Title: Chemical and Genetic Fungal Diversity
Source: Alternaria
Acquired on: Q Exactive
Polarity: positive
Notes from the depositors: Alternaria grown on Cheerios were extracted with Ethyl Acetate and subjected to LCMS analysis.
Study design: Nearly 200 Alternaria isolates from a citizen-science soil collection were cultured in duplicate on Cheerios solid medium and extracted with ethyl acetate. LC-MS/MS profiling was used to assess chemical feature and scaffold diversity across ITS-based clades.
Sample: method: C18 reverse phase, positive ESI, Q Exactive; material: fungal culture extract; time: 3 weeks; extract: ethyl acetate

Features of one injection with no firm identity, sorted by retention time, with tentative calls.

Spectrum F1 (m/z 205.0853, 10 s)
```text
205.0855: 100 C12H13O3+ precursor
188.0341: 33
177.0909: 26 C11H13O2+
177.0546: 22 C10H9O3+
159.1167: 18
121.1012: 17
187.0751: 17 C12H11O2+
145.1012: 15
135.1168: 14
93.0698: 13 C7H9+
```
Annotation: The ion is C12H13O3+.

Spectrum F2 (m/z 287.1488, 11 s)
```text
113.0597: 100 C6H9O2+
165.0546: 21
174.9614: 14
57.0701: 12 C4H9+
71.0856: 8 C5H11+
139.0058: 8
259.0596: 8
69.0336: 6 C4H5O+
81.0699: 6 C6H9+
216.0865: 6
```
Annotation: Tentatively C=C(C)C(=O)OCCOCCOCCOC(=O)C(=C)C (C14H22O6, [M+H]+).
Candidates for C14H22O6 [M+H]+, with the chance of each: C=C(C)C(=O)OCCOCCOCCOC(=O)C(=C)C 56%; not listed 44%

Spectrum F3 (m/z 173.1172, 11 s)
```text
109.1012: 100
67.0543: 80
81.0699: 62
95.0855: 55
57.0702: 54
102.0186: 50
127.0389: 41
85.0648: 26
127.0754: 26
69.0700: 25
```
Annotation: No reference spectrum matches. Formula: undetermined. Losses from the precursor: C2H6O to 127.0754, CH2O2 + H2O to 109.1012. Fragments with one fitting formula: 127.0754 C7H11O2+, 109.1012 C8H13+, 95.0855 C7H11+, 85.0648 C5H9O+, 81.0699 C6H9+, 69.0700 C5H9+, 67.0543 C5H7+, 57.0702 C4H9+.

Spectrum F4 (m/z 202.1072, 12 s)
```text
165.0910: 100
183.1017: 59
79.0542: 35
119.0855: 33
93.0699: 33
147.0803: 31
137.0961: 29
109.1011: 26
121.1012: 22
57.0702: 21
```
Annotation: Tentative composition C9H16NO4+.

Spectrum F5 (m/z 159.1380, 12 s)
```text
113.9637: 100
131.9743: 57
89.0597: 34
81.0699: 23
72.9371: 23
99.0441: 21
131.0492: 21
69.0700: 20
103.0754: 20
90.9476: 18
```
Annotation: Ion C9H19O2+, likely [M+H]+ of C9H18O2; structure open.

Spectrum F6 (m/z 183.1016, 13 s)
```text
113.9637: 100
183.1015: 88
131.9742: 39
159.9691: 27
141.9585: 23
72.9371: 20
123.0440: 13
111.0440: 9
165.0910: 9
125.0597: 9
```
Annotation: Ion C10H15O3+, likely [M+H]+ of C10H14O3; structure open. Some main peaks are unassigned, so the spectrum may be mixed.

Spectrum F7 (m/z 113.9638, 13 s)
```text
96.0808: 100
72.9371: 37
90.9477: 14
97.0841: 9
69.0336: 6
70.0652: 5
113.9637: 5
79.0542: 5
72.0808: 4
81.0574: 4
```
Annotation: Likely iron adduct ion: FeC2H4NO+. This scan alone may not settle the call.

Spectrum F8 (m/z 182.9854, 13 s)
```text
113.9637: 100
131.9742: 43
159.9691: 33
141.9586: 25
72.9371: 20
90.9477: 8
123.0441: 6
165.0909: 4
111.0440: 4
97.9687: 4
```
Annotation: Likely inorganic or metal-containing ion.

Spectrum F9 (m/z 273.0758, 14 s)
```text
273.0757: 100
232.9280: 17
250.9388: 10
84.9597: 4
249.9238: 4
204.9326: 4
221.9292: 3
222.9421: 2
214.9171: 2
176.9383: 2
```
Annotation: Tentative composition C15H13O5+. The call may need more than this one scan.

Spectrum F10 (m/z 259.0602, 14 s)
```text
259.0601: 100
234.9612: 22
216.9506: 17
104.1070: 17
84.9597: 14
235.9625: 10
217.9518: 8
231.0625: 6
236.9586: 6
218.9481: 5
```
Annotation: The ion is C14H11O5+. This scan alone may not settle the call.

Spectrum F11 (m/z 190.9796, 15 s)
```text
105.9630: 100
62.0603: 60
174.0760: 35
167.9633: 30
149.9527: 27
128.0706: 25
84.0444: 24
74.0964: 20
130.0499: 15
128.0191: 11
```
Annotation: Likely inorganic or metal-containing ion. This scan alone may not settle the call.

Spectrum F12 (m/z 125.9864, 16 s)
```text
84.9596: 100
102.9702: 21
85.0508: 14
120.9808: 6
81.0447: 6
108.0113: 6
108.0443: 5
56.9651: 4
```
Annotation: Likely calcium adduct ion: CaC3H4NO2+.

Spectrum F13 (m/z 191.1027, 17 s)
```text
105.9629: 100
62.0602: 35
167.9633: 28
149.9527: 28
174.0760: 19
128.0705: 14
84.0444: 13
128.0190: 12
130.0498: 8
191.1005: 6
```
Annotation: Ion C7H15N2O4+, likely [M+H]+ of C7H14N2O4; structure open. Some main peaks are unassigned, so the spectrum may be mixed.

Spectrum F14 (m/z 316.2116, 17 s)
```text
316.2115: 100 C16H30NO5+ precursor
216.1230: 78 C10H18NO4+
176.0917: 22 C7H14NO4+
159.0651: 16 C7H11O4+
118.0862: 10 C5H12NO2+
102.0913: 6 C5H12NO+
123.1167: 6 C9H15+
85.0648: 5 C5H9O+
217.1264: 5
116.1070: 4 C6H14NO+
```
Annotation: Tentatively COC(=O)CCC(=O)OCCN1C(C)(C)CC(O)CC1(C)C (C16H29NO5, [M+H]+).
Candidates for C16H29NO5 [M+H]+, with the chance of each: COC(=O)CCC(=O)OCCN1C(C)(C)CC(O)CC1(C)C 64%; C=C(CC(=O)OC)OOCCN1C(C)(C)CC(O)CC1(C)C 6%; COC(=O)CCC(=O)OCCN1C(C)(C)CCC(O)C1(C)C 3%; not listed 27%

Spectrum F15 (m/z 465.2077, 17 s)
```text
303.1547: 100 C13H23N2O6+
465.2074: 68 C19H33N2O11+ precursor
98.0600: 39 C5H8NO+
235.1075: 25 C12H15N2O3+
116.0705: 18 C5H10NO2+
250.1071: 10 C13H16NO4+
99.0440: 9 C5H7O2+
218.0810: 8 C12H12NO3+
304.1623: 8
285.1441: 6 C13H21N2O5+
```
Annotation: Tentatively COC1=C(NC(CCC(N)=O)COC2OC(CO)C(O)C(O)C2O)CC(O)(CO)CC1=O or a related isomer (C19H32N2O11, [M+H]+).
Candidates for C19H32N2O11 [M+H]+, with the chance of each: COC1=C(NC(CCC(N)=O)COC2OC(CO)C(O)C(O)C2O)CC(O)(CO)CC1=O 26%; COC1=C(NC(CCC(N)=O)COC2C(CO)OC(O)C(O)C2O)CC(O)(CO)CC1=O 13%; not listed 61%

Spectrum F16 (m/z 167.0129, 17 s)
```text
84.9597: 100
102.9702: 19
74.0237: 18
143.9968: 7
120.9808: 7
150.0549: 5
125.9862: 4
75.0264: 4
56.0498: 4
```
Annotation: Likely calcium adduct ion: CaC5H7N2O2+. This scan alone may not settle the call.

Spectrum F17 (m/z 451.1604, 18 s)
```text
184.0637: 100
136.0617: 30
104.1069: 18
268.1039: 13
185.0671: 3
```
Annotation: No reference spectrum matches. Formula: undetermined. Fragments with one fitting formula: 136.0617 C5H6N5+, 104.1069 C5H14NO+. Commonly read as 136.0617 (protonated adenine), 104.1069 (choline), though other structures fit.

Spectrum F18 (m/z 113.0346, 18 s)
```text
113.0345: 100 C4H5N2O2+ precursor
70.0288: 22 C3H4NO+
96.0079: 13 C4H2NO2+
69.0335: 12
95.0239: 3 C4H3N2O+
67.0543: 3
95.0491: 2
71.0492: 2
96.0807: 2
68.0495: 2
```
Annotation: [M+H]+ of C4H4N2O2, probably Uracil, O=c1cc[nH]c(=O)[nH]1.
Candidates for C4H4N2O2 [M+H]+, with the chance of each: Uracil, O=c1cc[nH]c(=O)[nH]1 78%; not listed 22%

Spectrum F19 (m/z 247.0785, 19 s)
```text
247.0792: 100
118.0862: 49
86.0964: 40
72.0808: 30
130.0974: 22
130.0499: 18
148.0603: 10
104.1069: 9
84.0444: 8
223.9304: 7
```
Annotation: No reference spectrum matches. Formula: undetermined. Fragments with one fitting formula: 130.0499 C5H8NO3+, 84.0444 C4H6NO+, 72.0808 C4H10N+. Commonly read as 84.0444 (glutamate or glutamine fragment), though other structures fit.

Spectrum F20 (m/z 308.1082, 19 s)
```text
267.0385: 100
239.0437: 86
175.0712: 68 C6H11N2O4+
129.0658: 65 C5H9N2O2+
136.0618: 62
88.0393: 54 C3H6NO2+
290.0981: 53 C10H16N3O7+
145.0606: 43 C5H9N2O3+
308.1100: 40 C10H18N3O8+ precursor
221.0330: 30
```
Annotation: Tentative composition C10H18N3O8+. Likely class: Carboxylic acids and derivatives.
Candidates for C10H17N3O8 [M+H]+, with the chance of each: Aspergillomarasmine A, NC(CNC(CNC(CC(=O)O)C(=O)O)C(=O)O)C(=O)O 38%; Ser-Asp-Ser, NC(CO)C(=O)NC(CC(=O)O)C(=O)NC(CO)C(=O)O 5%; Asp-Ser-Ser, NC(CC(=O)O)C(=O)NC(CO)C(=O)NC(CO)C(=O)O 4%; not listed 53%

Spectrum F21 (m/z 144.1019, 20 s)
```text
144.1018: 100 C7H14NO2+ precursor
98.0600: 18 C5H8NO+
86.0600: 16 C4H8NO+
99.0440: 8 C5H7O2+
85.0284: 7 C4H5O2+
85.0760: 3
102.0549: 3 C4H8NO2+
84.0444: 3 C4H6NO+
103.0865: 3
127.0389: 3
```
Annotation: Tentative composition C7H14NO2+.

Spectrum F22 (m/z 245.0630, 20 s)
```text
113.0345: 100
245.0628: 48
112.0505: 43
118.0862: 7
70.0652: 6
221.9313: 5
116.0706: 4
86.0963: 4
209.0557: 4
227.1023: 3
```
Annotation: Tentative composition C8H14NaO7+. This ion alone may not settle the call. Some main peaks are unassigned, so the spectrum may be mixed.

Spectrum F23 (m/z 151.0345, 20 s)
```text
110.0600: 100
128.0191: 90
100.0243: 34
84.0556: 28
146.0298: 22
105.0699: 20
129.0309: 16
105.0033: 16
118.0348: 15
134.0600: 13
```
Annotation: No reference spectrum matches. Formula: undetermined. Fragments with one fitting formula: 84.0556 C3H6N3+.

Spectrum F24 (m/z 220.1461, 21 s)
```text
220.1462: 100 C11H23ClNO+ precursor
120.0574: 63 C5H11ClN+
80.0261: 20 C2H7ClN+
86.0964: 19 C5H12N+
72.0808: 10 C4H10N+
104.1070: 8 C5H14NO+
175.0746: 8
111.0440: 7
123.1166: 7 C9H15+
74.0600: 6 C3H8NO+
```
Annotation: Ion C11H23ClNO+, likely [M+H]+ of C11H22ClNO; structure open.
Candidates for C11H22ClNO [M+H]+, with the chance of each: CC1(C)CC(O)CC(C)(C)N1CCCl (in silico) 13%; not listed 87%

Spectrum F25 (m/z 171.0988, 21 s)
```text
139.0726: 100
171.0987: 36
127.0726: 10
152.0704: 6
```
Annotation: [M+H]+ of C5H10N6O, probably 2-N-(methoxymethyl)-1,3,5-triazine-2,4,6-triamine, COCNc1nc(N)nc(N)n1.
Candidates for C5H10N6O [M+H]+, with the chance of each: 2-N-(methoxymethyl)-1,3,5-triazine-2,4,6-triamine, COCNc1nc(N)nc(N)n1 73%; not listed 27%

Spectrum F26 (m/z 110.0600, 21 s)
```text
110.0600: 100 C6H8NO+ precursor
83.0603: 16
87.0040: 13
67.0543: 10 C5H7+
92.0494: 7 C6H6N+
81.0699: 4
55.0546: 3 C4H7+
83.0493: 3 C5H7O+
53.0389: 3 C4H5+
82.0651: 3 C5H8N+
```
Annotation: The ion is C6H8NO+.

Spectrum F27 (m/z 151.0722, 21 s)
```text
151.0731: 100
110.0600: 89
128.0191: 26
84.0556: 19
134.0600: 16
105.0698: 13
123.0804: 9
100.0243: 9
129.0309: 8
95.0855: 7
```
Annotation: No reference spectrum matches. Formula: undetermined. Fragments with one fitting formula: 110.0600 C6H8NO+, 95.0855 C7H11+, 84.0556 C3H6N3+.

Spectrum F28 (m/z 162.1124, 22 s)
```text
162.1125: 100 C7H16NO3+ precursor
144.0656: 20
103.0390: 18 C4H7O3+
70.0652: 15 C4H8N+
102.0550: 14 C4H8NO2+
60.0811: 14 C3H10N+
120.0656: 9 C4H10NO3+
84.9597: 9
116.0706: 8 C5H10NO2+
84.0444: 7 C4H6NO+
```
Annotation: The ion is C7H16NO3+.

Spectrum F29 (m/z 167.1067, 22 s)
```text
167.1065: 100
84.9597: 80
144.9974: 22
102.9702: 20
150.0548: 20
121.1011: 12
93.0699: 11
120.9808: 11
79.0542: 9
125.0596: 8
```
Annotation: The ion is C10H15O2+. Some main peaks are unassigned, so the spectrum may be mixed.

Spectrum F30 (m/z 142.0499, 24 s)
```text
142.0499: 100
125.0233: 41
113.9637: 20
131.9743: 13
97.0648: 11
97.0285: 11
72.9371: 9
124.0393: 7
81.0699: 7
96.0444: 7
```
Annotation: The ion is C6H8NO3+. This scan alone may not settle the call.
